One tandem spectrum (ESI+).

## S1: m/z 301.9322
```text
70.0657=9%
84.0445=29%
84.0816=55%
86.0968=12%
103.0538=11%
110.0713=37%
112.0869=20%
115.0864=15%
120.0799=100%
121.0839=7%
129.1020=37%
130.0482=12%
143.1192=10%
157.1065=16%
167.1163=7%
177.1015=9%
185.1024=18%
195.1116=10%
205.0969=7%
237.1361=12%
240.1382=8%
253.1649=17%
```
Fragments with one fitting formula: 86.0968 C5H12N+, 84.0445 C4H6NO+, 70.0657 C4H8N+. Retention 0.4 min.

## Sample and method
Source: Mus musculus
Mass spectrometer: impact
Sample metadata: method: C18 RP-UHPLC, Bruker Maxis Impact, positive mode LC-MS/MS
